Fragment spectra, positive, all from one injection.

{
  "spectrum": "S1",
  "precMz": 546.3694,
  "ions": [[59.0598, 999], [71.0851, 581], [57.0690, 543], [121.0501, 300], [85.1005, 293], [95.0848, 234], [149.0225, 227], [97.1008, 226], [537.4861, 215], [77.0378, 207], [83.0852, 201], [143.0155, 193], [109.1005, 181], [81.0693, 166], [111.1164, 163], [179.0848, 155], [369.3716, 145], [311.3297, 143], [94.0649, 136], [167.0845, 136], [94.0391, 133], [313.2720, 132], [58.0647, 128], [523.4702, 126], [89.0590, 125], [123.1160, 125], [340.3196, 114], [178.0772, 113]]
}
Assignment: Small ions: 97.1008 C7H13+, 94.0649 C6H8N+, 83.0852 C6H11+, 58.0647 C3H8N+. Formula: undetermined. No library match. Elutes at 15.8 min.

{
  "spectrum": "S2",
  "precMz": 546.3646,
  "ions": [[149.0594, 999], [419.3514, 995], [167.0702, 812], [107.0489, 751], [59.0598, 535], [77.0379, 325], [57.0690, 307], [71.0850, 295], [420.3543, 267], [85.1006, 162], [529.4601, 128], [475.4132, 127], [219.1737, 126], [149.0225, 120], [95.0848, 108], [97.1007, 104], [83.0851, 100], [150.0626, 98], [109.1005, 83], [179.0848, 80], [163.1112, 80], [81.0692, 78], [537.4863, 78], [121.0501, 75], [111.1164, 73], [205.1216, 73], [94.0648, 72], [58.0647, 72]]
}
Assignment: Small ions: 107.0489 C7H7O+, 94.0648 C6H8N+, 58.0647 C3H8N+. Formula: undetermined. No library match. Elutes at 15.9 min.

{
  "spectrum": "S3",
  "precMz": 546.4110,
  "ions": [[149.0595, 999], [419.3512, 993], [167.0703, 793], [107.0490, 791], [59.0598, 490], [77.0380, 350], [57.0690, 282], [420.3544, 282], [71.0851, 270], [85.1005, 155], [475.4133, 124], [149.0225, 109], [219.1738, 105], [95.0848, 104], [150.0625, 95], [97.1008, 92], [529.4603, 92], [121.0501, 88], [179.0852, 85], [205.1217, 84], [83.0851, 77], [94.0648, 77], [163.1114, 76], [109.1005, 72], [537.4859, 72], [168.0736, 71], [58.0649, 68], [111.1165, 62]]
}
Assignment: Small ions: 163.1114 C11H15O+, 111.1165 C8H15+, 107.0490 C7H7O+, 97.1008 C7H13+, 94.0648 C6H8N+, 71.0851 C5H11+, 58.0649 C3H8N+. Formula: undetermined. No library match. Elutes at 15.9 min.

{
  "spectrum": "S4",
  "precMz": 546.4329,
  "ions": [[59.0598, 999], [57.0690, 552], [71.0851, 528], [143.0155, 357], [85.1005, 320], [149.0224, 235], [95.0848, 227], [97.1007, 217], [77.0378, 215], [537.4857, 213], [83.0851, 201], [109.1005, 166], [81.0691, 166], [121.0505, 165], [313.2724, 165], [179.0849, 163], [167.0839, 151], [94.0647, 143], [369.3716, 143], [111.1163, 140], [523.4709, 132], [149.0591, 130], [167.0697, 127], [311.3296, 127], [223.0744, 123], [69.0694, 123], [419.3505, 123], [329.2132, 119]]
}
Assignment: Formula: undetermined. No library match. Elutes at 15.8 min.

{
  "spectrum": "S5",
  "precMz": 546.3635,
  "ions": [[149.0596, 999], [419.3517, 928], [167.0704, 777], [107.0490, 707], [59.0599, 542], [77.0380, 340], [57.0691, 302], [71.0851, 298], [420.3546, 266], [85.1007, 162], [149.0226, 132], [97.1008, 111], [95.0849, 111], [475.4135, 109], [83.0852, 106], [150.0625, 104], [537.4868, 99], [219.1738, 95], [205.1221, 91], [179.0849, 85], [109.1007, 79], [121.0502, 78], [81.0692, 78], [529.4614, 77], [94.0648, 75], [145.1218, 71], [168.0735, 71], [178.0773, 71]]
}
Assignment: Small ions: 167.0704 C9H11O3+, 107.0490 C7H7O+, 97.1008 C7H13+, 94.0648 C6H8N+, 83.0852 C6H11+, 71.0851 C5H11+. Formula: undetermined. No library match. Elutes at 15.8 min.

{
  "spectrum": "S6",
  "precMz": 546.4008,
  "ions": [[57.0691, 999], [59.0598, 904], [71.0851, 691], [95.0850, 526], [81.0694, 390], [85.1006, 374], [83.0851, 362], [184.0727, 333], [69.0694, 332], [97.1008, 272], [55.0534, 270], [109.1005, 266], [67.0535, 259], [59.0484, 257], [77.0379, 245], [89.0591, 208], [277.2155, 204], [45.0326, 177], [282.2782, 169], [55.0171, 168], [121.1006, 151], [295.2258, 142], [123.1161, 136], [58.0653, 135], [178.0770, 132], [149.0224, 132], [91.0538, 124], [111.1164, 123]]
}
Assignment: Small ions: 97.1008 C7H13+, 83.0851 C6H11+, 71.0851 C5H11+, 58.0653 C3H8N+. Formula: undetermined. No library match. Elutes at 15.8 min.

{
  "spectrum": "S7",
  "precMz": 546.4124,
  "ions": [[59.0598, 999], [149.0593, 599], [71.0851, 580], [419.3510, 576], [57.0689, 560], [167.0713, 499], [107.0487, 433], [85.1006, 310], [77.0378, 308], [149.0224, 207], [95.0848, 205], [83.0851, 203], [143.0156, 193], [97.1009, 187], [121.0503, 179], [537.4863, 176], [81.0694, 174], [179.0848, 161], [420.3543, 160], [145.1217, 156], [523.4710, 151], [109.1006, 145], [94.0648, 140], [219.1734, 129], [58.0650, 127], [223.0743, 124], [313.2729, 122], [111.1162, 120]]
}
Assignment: Small ions: 97.1009 C7H13+, 94.0648 C6H8N+, 58.0650 C3H8N+. Formula: undetermined. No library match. Elutes at 15.8 min.

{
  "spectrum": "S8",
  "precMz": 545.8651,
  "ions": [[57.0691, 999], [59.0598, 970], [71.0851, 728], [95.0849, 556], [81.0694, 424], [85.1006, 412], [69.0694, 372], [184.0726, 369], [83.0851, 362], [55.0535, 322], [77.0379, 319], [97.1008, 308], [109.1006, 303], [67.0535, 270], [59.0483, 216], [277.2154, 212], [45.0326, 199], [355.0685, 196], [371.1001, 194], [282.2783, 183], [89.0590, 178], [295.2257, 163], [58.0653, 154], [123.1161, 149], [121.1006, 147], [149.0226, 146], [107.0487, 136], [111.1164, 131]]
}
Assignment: Small ions: 97.1008 C7H13+, 71.0851 C5H11+, 58.0653 C3H8N+. Formula: undetermined. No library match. Elutes at 15.9 min.

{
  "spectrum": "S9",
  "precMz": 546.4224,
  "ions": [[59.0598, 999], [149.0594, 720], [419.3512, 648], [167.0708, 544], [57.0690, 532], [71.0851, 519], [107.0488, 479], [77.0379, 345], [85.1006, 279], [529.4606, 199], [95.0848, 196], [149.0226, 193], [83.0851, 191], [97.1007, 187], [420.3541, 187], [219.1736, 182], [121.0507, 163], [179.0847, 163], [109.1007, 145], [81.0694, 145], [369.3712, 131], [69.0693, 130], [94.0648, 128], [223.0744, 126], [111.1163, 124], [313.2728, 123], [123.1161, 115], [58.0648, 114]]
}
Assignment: Small ions: 167.0708 C9H11O3+, 107.0488 C7H7O+, 94.0648 C6H8N+, 58.0648 C3H8N+. Formula: undetermined. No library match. Elutes at 15.9 min.

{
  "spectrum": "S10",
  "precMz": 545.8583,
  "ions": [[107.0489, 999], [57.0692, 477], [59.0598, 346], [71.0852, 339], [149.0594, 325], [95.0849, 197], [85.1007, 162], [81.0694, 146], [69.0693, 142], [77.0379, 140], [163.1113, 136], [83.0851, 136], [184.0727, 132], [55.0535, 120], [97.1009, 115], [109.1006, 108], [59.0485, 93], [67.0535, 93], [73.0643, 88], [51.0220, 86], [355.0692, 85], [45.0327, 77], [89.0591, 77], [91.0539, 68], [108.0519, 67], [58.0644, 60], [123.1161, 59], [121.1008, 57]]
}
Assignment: Small ions: 121.1008 C9H13+, 107.0489 C7H7O+, 97.1009 C7H13+, 91.0539 C7H7+, 83.0851 C6H11+, 71.0852 C5H11+. Formula: undetermined. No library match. Elutes at 15.8 min.

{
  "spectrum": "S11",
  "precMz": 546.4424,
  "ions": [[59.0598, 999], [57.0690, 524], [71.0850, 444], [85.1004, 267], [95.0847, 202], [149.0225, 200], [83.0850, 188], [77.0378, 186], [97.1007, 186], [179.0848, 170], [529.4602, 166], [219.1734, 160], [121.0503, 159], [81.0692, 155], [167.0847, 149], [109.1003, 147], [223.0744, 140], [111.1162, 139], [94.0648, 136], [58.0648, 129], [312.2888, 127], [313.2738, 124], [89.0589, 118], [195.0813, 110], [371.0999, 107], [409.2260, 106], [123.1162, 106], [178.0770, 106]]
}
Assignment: Small ions: 94.0648 C6H8N+, 58.0648 C3H8N+. Formula: undetermined. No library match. Elutes at 15.9 min.

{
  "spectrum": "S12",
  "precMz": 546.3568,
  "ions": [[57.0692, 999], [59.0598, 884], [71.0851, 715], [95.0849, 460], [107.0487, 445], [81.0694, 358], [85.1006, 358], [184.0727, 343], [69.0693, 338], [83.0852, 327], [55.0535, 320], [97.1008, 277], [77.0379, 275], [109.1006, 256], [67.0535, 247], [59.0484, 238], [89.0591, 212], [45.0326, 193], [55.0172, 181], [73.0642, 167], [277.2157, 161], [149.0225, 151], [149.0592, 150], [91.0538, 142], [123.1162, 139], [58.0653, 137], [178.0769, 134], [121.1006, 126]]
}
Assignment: Small ions: 97.1008 C7H13+, 83.0852 C6H11+, 71.0851 C5H11+, 58.0653 C3H8N+. Formula: undetermined. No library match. Elutes at 15.8 min.

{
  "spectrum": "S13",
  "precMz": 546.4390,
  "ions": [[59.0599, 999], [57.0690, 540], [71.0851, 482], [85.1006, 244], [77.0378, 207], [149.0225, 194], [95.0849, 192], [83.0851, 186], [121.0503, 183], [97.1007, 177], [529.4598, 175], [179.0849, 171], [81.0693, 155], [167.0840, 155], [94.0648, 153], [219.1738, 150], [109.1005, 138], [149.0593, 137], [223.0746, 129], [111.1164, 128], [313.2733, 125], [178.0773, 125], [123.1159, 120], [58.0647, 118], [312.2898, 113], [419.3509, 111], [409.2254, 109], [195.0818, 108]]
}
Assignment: Small ions: 94.0648 C6H8N+, 58.0647 C3H8N+. Formula: undetermined. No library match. Elutes at 15.9 min.

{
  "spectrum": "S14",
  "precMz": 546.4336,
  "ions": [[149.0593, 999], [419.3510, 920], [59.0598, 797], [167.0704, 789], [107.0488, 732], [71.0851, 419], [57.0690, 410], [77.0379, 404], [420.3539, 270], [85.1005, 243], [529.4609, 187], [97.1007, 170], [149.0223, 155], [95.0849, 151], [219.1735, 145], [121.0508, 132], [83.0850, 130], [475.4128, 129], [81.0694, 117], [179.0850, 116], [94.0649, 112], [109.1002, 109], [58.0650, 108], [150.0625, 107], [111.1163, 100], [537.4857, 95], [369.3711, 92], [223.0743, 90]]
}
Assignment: Small ions: 167.0704 C9H11O3+, 107.0488 C7H7O+, 94.0649 C6H8N+, 58.0650 C3H8N+. Formula: undetermined. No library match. Elutes at 15.9 min.

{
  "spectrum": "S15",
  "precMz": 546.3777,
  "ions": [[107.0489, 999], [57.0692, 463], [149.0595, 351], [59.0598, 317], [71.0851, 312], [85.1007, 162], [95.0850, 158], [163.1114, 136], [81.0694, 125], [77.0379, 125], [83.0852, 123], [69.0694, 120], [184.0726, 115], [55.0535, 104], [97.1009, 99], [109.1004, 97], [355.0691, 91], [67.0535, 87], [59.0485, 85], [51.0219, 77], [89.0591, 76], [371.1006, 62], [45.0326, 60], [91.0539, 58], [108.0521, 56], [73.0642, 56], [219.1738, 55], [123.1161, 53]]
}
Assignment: Small ions: 163.1114 C11H15O+, 107.0489 C7H7O+, 97.1009 C7H13+, 91.0539 C7H7+, 83.0852 C6H11+, 71.0851 C5H11+. Formula: undetermined. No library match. Elutes at 15.9 min.

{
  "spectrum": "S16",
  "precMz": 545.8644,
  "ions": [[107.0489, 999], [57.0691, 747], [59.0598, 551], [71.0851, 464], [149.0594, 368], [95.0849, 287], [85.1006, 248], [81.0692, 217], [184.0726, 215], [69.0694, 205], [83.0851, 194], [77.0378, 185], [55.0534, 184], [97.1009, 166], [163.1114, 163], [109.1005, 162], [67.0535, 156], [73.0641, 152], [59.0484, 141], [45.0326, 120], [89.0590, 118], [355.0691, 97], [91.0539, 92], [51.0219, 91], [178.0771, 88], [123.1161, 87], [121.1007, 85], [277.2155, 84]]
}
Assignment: Small ions: 107.0489 C7H7O+, 97.1009 C7H13+, 91.0539 C7H7+, 83.0851 C6H11+, 71.0851 C5H11+. Formula: undetermined. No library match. Elutes at 15.8 min.

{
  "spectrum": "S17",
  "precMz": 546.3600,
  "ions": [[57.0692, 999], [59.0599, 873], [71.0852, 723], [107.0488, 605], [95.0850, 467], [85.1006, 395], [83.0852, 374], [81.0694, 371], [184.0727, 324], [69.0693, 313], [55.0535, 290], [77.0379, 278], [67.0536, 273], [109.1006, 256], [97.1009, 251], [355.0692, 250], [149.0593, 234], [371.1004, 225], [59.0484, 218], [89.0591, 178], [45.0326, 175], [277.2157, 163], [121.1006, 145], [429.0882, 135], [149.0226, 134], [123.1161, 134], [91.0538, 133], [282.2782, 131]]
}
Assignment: Small ions: 107.0488 C7H7O+, 97.1009 C7H13+, 91.0538 C7H7+, 83.0852 C6H11+, 71.0852 C5H11+. Formula: undetermined. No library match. Elutes at 15.9 min.

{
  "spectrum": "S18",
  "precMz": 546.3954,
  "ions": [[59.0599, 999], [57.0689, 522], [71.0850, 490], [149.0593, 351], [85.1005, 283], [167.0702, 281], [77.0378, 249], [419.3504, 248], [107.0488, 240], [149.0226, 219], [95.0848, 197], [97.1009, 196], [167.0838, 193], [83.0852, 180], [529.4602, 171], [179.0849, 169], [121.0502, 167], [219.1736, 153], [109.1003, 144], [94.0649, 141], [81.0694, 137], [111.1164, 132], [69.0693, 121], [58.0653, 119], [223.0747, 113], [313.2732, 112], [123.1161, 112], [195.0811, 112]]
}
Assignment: Small ions: 107.0488 C7H7O+, 97.1009 C7H13+, 94.0649 C6H8N+, 83.0852 C6H11+, 58.0653 C3H8N+. Formula: undetermined. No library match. Elutes at 15.9 min.

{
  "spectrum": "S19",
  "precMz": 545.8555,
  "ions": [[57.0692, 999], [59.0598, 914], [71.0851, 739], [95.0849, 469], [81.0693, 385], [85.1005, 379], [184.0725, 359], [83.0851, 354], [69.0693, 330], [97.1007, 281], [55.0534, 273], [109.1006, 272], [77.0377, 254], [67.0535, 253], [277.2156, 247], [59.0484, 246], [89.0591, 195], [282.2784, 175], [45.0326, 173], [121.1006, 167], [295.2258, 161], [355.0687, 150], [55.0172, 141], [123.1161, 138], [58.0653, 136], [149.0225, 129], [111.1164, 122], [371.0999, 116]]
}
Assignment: Small ions: 83.0851 C6H11+, 58.0653 C3H8N+. Formula: undetermined. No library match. Elutes at 15.8 min.

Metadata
Source given for the study: Water
Study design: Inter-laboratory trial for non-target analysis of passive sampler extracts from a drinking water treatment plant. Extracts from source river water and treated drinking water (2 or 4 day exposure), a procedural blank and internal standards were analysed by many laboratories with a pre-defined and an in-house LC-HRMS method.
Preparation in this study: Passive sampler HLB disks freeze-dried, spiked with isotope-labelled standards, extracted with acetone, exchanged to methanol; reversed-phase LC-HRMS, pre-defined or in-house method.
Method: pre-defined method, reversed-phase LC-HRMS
Material: drinking water passive sampler extract
Tags: Network
Accession: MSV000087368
